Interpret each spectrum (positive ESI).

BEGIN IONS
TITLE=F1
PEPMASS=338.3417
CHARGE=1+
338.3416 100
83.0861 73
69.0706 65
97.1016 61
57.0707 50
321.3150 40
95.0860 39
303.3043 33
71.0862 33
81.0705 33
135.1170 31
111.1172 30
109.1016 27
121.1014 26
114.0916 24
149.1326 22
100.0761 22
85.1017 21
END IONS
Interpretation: Losses from the precursor: NH3 to 321.3150, H2O + NH3 to 303.3043. Likely formula C22H43NO ([M+H]+, ion C22H44NO+). Class: Fatty Acyls. RT 11.7 min.

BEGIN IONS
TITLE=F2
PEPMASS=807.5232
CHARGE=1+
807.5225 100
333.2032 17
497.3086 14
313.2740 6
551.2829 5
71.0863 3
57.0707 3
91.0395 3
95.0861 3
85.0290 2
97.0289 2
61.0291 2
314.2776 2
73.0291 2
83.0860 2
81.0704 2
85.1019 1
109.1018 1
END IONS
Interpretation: Best ion formula, uncertain: C43H76NaO12+. RT 12.2 min.

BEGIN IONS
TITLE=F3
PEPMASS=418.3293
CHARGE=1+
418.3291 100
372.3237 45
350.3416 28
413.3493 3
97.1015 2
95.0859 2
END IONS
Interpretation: Losses from the precursor: CH2O2 to 372.3237. Best ion formula, uncertain: C24H45NNaO3+. RT 11.8 min.

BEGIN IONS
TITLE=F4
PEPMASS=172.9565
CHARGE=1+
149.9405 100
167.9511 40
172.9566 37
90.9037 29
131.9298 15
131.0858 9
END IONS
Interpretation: Reads as inorganic or metal-containing ion. RT 11.8 min.

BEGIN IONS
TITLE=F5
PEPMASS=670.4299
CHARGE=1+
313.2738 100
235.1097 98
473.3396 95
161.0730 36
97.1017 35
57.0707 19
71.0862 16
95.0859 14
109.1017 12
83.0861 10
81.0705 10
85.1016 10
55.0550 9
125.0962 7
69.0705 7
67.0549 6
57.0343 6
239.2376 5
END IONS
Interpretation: By mass alone: 125.0962 C8H13O+, 109.1017 C8H13+, 97.1017 C7H13+, 95.0859 C7H11+, 85.1016 C6H13+, 83.0861 C6H11+, 81.0705 C6H9+, 71.0862 C5H11+. Tentative formulas, best first: C32H65NO11P+, score 0.72. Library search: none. RT 12.0 min.

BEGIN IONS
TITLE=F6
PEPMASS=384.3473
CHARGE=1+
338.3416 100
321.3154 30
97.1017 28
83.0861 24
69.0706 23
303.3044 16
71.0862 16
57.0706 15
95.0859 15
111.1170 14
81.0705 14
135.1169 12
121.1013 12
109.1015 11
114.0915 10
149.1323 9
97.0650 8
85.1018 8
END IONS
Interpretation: Losses from the precursor: CH2O2 to 338.3416. Likely formula C23H45NO3 ([M+H]+, ion C23H46NO3+). RT 12.0 min.
Candidates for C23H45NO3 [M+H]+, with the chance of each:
  14% 23-amino-23-oxotricosanoic acid, NC(=O)CCCCCCCCCCCCCCCCCCCCCC(=O)O
  86% not listed

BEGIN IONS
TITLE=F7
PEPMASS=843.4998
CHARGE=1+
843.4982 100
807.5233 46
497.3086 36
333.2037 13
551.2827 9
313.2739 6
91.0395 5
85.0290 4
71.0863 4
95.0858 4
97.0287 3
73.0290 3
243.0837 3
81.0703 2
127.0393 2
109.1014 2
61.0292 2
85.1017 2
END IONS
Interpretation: By mass alone: 127.0393 C6H7O3+, 109.1014 C8H13+, 97.0287 C5H5O2+, 95.0858 C7H11+, 91.0395 C3H7O3+, 85.0290 C4H5O2+, 81.0703 C6H9+, 73.0290 C3H5O2+. No formula scored well. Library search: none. RT 12.1 min.

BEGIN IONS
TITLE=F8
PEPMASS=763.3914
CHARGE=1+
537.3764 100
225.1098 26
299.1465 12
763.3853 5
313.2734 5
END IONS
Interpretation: A weak lead: SQDG 26:1;O2, C35H64O14S, [M+Na]+. RT 11.9 min.

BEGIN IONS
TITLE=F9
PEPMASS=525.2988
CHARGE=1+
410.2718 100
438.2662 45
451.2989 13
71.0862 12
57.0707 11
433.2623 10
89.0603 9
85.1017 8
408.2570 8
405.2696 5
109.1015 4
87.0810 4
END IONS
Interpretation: Losses from the precursor: C2H2O3 to 451.2989. By mass alone: 89.0603 C4H9O2+, 85.1017 C6H13+, 71.0862 C5H11+. Tentative formulas, best first: C27H45N2O6S+, score 0.51. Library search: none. RT 12.0 min.

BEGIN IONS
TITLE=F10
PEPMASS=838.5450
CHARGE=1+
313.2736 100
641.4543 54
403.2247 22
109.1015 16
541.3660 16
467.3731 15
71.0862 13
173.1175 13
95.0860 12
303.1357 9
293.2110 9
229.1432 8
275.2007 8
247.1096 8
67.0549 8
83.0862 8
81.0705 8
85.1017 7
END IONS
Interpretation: By mass alone: 173.1175 C9H17O3+, 109.1015 C8H13+, 95.0860 C7H11+, 85.1017 C6H13+, 83.0862 C6H11+, 81.0705 C6H9+, 71.0862 C5H11+, 67.0549 C5H7+. No formula scored well. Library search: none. RT 12.2 min.

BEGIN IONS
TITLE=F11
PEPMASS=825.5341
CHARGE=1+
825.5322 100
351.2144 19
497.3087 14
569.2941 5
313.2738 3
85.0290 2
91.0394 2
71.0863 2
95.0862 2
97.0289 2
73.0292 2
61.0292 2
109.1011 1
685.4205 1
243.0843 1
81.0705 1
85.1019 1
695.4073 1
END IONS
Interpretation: By mass alone: 109.1011 C8H13+, 97.0289 C5H5O2+, 95.0862 C7H11+, 91.0394 C3H7O3+, 85.1019 C6H13+, 85.0290 C4H5O2+, 81.0705 C6H9+. No formula scored well. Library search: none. RT 11.7 min.

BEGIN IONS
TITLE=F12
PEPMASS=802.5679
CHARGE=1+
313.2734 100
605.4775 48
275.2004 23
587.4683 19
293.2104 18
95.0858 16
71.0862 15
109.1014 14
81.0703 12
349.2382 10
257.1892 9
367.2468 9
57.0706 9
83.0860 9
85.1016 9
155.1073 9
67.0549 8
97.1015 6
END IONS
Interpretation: By mass alone: 155.1073 C9H15O2+, 109.1014 C8H13+, 95.0858 C7H11+, 85.1016 C6H13+, 83.0860 C6H11+, 81.0703 C6H9+, 71.0862 C5H11+, 67.0549 C5H7+. No formula scored well. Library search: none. RT 12.3 min.

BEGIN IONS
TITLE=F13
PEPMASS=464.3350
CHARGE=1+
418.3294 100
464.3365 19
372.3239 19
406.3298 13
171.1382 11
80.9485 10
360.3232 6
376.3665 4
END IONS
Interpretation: Best ion formula, uncertain: C25H47NNaO5+. RT 12.0 min.

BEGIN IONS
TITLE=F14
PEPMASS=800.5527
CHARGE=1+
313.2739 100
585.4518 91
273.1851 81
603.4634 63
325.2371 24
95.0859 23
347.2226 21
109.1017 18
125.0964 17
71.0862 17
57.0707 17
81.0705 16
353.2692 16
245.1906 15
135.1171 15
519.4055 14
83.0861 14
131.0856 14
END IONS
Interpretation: Best ion formula, uncertain: C43H78NO12+. This ion alone may not settle the call. RT 11.7 min.

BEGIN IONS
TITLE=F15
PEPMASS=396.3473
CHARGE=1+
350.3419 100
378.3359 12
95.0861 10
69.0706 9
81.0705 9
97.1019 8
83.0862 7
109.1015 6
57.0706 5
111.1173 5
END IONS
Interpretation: Losses from the precursor: CH2O2 to 350.3419. A weak lead: FA 18:1 amide of leucine, C24H45NO3, [M+H]+. RT 12.3 min.

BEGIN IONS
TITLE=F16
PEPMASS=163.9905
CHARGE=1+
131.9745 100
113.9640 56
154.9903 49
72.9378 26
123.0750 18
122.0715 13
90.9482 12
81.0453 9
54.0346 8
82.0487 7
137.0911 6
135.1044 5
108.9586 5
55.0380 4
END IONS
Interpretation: Likely iron adduct ion: FeC5H6N3+. RT 12.3 min.

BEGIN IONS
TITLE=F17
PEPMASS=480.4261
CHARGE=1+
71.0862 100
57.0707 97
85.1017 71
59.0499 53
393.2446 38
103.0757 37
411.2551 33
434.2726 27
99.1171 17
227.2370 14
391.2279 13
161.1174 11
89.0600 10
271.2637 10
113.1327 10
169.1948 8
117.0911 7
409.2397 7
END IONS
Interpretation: Tentatively CCCCCCCCCCCCCOCC(C)OCC(C)OCC(C)OCCOCCO or a related isomer (C26H54O6, [M+NH4]+). Class: Organooxygen compounds. This scan alone may not settle the call. RT 12.2 min.
Candidates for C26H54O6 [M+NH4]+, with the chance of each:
  28% CCCCCCCCCCCCCOCC(C)OCC(C)OCC(C)OCCOCCO
  4% CCCCCCCCCCCCCCOCC(C)OCC(C)OCCOCCOCCO
  68% not listed

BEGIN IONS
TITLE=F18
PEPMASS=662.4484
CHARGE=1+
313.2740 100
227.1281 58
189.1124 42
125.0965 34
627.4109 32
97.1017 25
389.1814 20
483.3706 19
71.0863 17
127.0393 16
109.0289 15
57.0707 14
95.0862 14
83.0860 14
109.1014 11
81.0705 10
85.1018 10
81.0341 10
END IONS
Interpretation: By mass alone: 127.0393 C6H7O3+, 125.0965 C8H13O+, 109.1014 C8H13+, 109.0289 C6H5O2+, 97.1017 C7H13+, 95.0862 C7H11+, 83.0860 C6H11+, 71.0863 C5H11+. Tentative formulas, best first: C34H64NO11+, score 0.69. The first would be C34H60O11 as [M+NH4]+. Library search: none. RT 12.1 min.

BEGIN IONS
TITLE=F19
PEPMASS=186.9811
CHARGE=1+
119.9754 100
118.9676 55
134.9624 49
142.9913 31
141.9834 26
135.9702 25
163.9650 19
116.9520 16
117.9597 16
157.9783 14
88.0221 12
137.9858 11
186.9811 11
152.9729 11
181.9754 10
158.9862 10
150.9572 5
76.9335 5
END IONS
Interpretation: Reads as inorganic or metal-containing ion. RT 11.8 min.

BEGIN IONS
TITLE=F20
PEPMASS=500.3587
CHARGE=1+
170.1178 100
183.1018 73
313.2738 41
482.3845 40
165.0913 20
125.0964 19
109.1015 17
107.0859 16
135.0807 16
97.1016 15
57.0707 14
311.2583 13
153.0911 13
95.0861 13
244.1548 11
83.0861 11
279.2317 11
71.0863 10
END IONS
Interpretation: Best ion formula, uncertain: C27H50NO7+. RT 11.6 min.

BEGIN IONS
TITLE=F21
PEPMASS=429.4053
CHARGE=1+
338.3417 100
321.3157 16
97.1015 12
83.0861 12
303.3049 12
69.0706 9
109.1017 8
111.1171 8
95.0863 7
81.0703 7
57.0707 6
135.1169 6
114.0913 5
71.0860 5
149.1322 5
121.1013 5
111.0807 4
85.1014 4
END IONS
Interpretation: Losses from the precursor: C3H9NO2 to 338.3417. Best ion formula, uncertain: C25H53N2O3+. RT 12.0 min.

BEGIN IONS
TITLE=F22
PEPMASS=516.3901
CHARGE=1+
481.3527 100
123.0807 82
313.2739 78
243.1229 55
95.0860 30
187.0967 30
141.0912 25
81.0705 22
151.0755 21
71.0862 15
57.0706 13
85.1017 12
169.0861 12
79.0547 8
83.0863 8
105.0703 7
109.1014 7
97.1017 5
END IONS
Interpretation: Best ion formula, uncertain: C28H54NO7+. RT 11.9 min.

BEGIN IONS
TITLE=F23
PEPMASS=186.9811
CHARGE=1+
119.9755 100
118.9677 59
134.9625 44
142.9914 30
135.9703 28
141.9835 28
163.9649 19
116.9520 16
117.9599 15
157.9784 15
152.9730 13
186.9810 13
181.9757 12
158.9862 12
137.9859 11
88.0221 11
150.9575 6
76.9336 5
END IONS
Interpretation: Reads as inorganic or metal-containing ion. RT 12.1 min.

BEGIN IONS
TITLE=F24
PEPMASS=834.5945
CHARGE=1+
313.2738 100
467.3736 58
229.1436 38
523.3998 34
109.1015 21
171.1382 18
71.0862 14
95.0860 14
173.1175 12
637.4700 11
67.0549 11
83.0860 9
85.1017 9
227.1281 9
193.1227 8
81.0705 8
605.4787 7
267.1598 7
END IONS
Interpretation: Likely formula C44H80O13 ([M+NH4]+, ion C44H84NO13+). RT 12.1 min.

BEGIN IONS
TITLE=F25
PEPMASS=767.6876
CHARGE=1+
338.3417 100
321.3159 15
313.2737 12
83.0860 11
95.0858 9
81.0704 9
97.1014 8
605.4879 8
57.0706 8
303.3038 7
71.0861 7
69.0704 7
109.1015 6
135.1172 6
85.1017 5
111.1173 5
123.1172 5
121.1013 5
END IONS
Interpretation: Best ion formula, uncertain: C46H91N2O6+. RT 12.0 min.

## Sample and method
Source given for the study: environmental samples
This injection: material: algae extract; method: laboratory 7; extract: PPL solid-phase extraction
Dataset: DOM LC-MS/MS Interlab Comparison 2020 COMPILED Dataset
